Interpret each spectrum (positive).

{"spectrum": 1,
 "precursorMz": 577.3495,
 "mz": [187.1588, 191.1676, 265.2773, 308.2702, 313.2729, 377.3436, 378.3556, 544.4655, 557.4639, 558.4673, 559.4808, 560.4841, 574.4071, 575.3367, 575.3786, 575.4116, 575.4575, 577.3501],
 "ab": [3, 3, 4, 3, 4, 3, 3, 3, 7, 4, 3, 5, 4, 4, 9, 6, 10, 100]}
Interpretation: Best ion formula, uncertain: C34H50NaO6+. This ion alone may not settle the call. RT = 11.0 min

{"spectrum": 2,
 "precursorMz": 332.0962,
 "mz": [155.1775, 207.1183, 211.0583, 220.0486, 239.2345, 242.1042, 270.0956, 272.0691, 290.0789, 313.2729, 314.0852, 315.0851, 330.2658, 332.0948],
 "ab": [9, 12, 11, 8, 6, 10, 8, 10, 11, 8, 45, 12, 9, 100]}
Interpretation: Likely formula C11H19NO9 ([M+Na]+, ion C11H19NNaO9+). RT = 10.7 min

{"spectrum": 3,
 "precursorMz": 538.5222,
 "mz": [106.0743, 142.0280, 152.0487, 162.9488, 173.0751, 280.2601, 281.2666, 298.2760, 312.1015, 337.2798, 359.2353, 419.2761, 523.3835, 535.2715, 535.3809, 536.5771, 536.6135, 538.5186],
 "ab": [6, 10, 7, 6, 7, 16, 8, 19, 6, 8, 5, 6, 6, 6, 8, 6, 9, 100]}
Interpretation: Best ion formula, uncertain: C34H68NO3+. This scan alone may not settle the call. RT = 10.9 min

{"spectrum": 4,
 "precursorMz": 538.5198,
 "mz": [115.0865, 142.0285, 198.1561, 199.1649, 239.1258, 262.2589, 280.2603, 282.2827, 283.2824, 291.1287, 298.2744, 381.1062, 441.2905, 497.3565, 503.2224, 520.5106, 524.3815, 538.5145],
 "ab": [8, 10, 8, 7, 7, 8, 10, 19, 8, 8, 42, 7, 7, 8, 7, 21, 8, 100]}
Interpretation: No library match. No formula scored well. Mass differences fit H2O to 520.5106. Fragments with one fitting formula: 115.0865 C5H11N2O+. RT = 10.9 min

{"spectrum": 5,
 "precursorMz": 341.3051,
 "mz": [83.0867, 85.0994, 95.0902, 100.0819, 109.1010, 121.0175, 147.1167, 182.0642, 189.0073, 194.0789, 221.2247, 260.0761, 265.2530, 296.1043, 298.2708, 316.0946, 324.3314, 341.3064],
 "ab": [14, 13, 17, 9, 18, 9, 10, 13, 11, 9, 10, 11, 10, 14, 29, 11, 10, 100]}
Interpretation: Best ion formula, uncertain: C21H41O3+. RT = 10.6 min

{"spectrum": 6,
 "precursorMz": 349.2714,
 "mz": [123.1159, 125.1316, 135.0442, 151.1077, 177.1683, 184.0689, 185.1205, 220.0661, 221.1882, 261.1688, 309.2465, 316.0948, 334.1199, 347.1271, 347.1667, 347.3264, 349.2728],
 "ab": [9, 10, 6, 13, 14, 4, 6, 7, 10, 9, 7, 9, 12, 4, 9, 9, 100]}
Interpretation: Best ion formula, uncertain: C22H37O3+. This scan alone may not settle the call. RT = 10.7 min

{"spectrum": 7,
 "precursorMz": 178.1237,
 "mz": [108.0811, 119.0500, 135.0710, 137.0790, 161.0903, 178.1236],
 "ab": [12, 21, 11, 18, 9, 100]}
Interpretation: Best ion formula, uncertain: C11H16NO+. This scan alone may not settle the call. RT = 10.8 min

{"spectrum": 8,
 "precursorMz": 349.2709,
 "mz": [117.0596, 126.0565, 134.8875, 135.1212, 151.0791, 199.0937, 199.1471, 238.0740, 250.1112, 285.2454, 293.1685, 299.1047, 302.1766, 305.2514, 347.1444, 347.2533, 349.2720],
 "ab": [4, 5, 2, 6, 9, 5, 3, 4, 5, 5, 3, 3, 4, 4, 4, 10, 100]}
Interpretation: Best ion formula, uncertain: C22H37O3+. This scan alone may not settle the call. RT = 10.6 min

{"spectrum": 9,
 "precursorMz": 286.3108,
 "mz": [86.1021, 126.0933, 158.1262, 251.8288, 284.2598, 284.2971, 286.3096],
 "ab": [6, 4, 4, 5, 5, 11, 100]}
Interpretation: Best ion formula, uncertain: C18H40NO+. RT = 10.8 min

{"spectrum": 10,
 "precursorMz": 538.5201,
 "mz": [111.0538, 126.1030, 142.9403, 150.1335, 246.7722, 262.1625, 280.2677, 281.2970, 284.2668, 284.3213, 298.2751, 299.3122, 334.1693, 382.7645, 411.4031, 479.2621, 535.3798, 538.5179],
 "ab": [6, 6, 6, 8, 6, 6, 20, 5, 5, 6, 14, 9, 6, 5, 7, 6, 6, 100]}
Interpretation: Best ion formula, uncertain: C34H68NO3+. This scan alone may not settle the call. RT = 10.9 min

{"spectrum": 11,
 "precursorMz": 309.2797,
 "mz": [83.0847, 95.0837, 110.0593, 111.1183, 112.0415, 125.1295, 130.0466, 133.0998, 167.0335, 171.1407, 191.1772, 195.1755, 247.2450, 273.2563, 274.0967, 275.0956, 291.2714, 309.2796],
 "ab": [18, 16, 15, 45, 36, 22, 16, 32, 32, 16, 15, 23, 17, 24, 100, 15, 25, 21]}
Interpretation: Best ion formula, uncertain: C20H37O2+. Much of the strong signal is not assigned to this ion. RT = 10.7 min

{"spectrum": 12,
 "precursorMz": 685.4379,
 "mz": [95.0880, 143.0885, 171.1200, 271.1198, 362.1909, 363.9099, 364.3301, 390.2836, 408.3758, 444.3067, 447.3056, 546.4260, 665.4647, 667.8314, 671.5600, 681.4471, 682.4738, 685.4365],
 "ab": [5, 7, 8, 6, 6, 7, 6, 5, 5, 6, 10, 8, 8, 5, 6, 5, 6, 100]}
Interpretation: Best ion formula, uncertain: C42H63NaO4P+. This ion alone may not settle the call. RT = 10.8 min

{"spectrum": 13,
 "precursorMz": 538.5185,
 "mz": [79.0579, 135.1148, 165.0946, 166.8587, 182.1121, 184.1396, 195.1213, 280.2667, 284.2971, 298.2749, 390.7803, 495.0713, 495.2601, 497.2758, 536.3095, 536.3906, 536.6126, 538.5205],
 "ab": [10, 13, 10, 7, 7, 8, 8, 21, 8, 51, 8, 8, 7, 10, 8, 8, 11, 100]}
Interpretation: Best ion formula, uncertain: C34H68NO3+. RT = 10.9 min

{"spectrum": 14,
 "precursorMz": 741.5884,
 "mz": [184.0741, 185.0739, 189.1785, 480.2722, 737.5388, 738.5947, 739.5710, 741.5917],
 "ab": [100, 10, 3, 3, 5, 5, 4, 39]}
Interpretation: Best ion formula, uncertain: C42H82N2O6P+. RT = 10.9 min.
Peak formulas, by exact mass: 741.5917 precursor; 184.0741 C5H15NO4P+

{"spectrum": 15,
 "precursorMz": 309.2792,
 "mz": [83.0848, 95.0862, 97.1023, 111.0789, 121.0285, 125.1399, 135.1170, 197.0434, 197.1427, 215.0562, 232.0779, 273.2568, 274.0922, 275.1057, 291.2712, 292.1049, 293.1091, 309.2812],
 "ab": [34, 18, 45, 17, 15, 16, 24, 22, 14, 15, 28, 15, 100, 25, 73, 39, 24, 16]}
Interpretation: The ion is C20H37O2+. Much of the strong signal is not assigned to this ion. RT = 10.7 min

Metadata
Sample origin: Mus musculus
Acquired on: maXis
Material: feces
Extract: ethanol-water (9:1)
Method: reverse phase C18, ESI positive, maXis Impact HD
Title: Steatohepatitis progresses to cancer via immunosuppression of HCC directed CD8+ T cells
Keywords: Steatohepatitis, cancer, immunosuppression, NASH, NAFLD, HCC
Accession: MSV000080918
